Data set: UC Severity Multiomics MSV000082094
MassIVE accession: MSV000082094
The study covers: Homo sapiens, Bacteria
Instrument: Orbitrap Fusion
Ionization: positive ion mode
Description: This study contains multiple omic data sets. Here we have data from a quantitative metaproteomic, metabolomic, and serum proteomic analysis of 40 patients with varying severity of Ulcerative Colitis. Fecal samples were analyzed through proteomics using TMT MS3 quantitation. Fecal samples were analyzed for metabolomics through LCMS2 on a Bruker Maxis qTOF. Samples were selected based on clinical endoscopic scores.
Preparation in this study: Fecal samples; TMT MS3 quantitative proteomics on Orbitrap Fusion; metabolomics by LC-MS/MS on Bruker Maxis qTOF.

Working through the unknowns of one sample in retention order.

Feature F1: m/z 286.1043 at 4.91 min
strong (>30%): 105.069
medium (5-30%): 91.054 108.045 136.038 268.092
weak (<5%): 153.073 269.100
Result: C16H16NO4+; most likely C16H15NO4 as [M+H]+. No structure assigned. This scan alone may not settle the call. (p = 0.87)

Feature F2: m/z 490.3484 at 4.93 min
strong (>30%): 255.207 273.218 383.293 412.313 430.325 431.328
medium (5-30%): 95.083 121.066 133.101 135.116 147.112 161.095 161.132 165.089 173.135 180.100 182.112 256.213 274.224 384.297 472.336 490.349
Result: Ion formula probably C29H48NO5+. This scan alone may not settle the call. Much of the strong signal is not assigned to this ion.

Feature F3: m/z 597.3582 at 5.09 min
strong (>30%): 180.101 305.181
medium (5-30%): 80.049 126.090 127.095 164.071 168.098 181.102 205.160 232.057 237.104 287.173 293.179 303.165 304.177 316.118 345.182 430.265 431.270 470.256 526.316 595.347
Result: [M+H]+ of C33H48N4O6; best candidate, uncertain: Stercobilinogen, CCC1C(=O)NC(Cc2[nH]c(Cc3[nH]c(CC4NC(=O)C(C)C4CC)c(C)c3CCC(=O)O)c(CCC(=O)O)c2C)C1C. Class: Tetrapyrroles and derivatives. This scan alone may not settle the call. (p = 0.51).
Candidates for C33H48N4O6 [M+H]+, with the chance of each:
Stercobilinogen, CCC1C(=O)NC(Cc2[nH]c(Cc3[nH]c(CC4NC(=O)C(C)C4CC)c(C)c3CCC(=O)O)c(CCC(=O)O)c2C)C1C (0.51)
not listed (0.49)

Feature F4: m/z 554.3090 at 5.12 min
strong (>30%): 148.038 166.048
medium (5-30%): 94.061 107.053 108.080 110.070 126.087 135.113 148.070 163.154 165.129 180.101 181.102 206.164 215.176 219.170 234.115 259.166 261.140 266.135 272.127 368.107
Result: Small ions: 163.154 C6H19N4O+, 108.080 C7H10N+. No formula scored well. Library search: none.

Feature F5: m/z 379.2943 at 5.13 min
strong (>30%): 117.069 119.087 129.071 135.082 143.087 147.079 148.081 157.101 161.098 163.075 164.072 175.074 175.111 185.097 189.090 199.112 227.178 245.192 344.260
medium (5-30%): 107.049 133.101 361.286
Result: Precursor loses H2O to 361.286, H2O + NH3 to 344.260. Small ions: 133.101 C10H13+, 117.069 C9H9+, 107.049 C7H7O+. No formula scored well. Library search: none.

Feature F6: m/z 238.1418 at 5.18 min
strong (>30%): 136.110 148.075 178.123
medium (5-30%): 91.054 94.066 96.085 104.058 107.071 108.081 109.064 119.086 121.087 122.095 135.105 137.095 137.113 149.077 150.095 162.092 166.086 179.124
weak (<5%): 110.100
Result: Ion formula C13H20NO3+; adduct and structure open. This scan alone may not settle the call.

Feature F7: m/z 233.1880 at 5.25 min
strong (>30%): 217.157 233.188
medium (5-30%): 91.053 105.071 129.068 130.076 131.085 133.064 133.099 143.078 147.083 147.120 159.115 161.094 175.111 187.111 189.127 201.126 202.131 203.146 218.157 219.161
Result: Ion formula probably C16H25O+. This spectrum alone may not be enough to confirm it.

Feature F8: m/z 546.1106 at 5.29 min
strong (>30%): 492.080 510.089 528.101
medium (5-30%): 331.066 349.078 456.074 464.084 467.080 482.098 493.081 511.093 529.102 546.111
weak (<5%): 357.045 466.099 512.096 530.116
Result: Ion formula C27H20N3O10+; adduct and structure open.

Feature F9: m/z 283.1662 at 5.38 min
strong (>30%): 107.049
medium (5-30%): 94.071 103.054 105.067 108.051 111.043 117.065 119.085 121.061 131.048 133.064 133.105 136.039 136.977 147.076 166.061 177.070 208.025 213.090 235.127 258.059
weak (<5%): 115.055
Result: Small ions: 147.076 C5H11N2O3+, 107.049 C7H7O+, 103.054 C8H7+. Candidate ion formulas, none certain: C19H23O2+ 0.13. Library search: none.

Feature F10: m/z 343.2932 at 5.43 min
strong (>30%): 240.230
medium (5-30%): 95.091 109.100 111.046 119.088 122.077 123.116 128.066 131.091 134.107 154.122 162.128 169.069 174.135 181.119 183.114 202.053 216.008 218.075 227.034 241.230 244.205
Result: Peaks explained: 162.128 C11H16N+, 123.116 C9H15+. Ion formula probably C19H39N2O3+.

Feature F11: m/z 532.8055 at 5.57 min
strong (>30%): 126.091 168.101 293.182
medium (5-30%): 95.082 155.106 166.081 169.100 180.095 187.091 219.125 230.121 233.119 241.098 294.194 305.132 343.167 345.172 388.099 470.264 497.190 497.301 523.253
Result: Small ions: 126.091 C7H12NO+. No formula scored well. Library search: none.

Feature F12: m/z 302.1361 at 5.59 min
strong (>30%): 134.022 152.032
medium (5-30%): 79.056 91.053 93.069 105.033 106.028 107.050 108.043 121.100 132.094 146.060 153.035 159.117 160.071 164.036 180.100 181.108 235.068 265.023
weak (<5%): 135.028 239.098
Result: C17H20NO4+; most likely C17H19NO4 as [M+H]+. No structure assigned. Much of the strong signal is not assigned to this ion.

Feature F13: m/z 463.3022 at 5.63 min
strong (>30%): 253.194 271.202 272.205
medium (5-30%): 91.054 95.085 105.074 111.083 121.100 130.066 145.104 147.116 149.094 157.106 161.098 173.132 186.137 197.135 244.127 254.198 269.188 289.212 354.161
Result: Peaks explained: 253.194 C19H25+, 173.132 C13H17+, 147.116 C11H15+. C27H43O6+; most likely C27H42O6 as [M+H]+. No structure assigned. Much of the strong signal is not assigned to this ion.

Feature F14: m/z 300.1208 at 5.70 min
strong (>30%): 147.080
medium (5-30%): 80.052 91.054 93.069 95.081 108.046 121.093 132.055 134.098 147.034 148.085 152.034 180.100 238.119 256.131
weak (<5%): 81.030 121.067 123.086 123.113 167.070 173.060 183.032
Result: Fragments: 180.100 C10H14NO2+, 152.034 C7H6NO3+, 147.080 C10H11O+, 91.054 C7H7+. C17H18NO4+; most likely C17H17NO4 as [M+H]+. No structure assigned. (p = 0.78)

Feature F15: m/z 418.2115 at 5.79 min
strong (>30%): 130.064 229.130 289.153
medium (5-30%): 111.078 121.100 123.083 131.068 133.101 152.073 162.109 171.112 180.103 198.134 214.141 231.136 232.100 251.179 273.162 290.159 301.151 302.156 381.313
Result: Small ions: 133.101 C10H13+, 121.100 C9H13+. No formula scored well. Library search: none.

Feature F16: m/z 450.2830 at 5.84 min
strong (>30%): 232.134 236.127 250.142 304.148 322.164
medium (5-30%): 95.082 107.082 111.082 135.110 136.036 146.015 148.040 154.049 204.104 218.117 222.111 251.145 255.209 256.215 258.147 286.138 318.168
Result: Small ions: 154.049 C7H8NO3+, 107.082 C3H11N2O2+. No formula scored well. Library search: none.

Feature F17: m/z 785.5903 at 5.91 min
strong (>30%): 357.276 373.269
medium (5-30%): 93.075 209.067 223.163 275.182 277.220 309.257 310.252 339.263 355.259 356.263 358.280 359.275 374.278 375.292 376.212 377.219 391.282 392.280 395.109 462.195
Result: Ion formula C48H81O8+; adduct and structure open. This scan alone may not settle the call.

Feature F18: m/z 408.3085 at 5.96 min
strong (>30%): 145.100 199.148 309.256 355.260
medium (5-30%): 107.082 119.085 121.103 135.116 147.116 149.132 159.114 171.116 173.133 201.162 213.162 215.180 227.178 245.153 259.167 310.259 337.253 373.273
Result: Precursor loses H2O + NH3 to 373.273. [M+NH4]+ of C24H38O4; best candidate, uncertain: 12-Ketolithocholic acid, CC(CCC(=O)O)C1CCC2C3CCC4CC(O)CCC4(C)C3CC(=O)C12C. Class: Steroids and steroid derivatives. (p = 0.57).
Candidates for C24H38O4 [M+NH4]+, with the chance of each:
12-Ketolithocholic acid, CC(CCC(=O)O)C1CCC2C3CCC4CC(O)CCC4(C)C3CC(=O)C12C (0.57)
7beta-Hydroxy-12-oxo-5beta-cholan-24-oic Acid, CC(CCC(=O)O)C1CCC2C3C(O)CC4CCCCC4(C)C3CC(=O)C12C (0.06)
7alpha-hydroxy-3-oxo-5beta-cholan-24-oate, CC(CCC(=O)O)C1CCC2C3C(O)CC4CC(=O)CCC4(C)C3CCC12C (0.06)
not listed (0.31)

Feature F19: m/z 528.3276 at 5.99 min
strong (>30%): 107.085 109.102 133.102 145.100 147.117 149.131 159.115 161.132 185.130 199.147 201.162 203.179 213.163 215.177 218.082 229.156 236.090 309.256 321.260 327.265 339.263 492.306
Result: Ion formula probably C31H46NO6+. This scan alone may not settle the call.

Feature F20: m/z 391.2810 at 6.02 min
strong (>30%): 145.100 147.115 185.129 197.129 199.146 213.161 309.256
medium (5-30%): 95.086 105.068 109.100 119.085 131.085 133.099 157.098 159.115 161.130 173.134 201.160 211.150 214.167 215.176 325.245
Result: Ion formula C24H39O4+; adduct and structure open. This scan alone may not settle the call. Much of the strong signal is not assigned to this ion.

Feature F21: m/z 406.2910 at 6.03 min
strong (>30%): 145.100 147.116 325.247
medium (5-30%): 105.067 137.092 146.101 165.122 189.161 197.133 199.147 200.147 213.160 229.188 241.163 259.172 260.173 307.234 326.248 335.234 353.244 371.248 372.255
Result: Fragments: 199.147 C15H19+, 147.116 C11H15+, 145.100 C11H13+. Ion formula probably C24H40NO4+. Much of the strong signal is not assigned to this ion.

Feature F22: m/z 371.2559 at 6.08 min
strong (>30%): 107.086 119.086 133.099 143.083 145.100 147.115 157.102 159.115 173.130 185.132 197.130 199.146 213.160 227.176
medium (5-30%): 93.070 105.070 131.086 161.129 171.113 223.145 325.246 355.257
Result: Ion formula C24H35O3+; adduct and structure open. Much of the strong signal is not assigned to this ion.
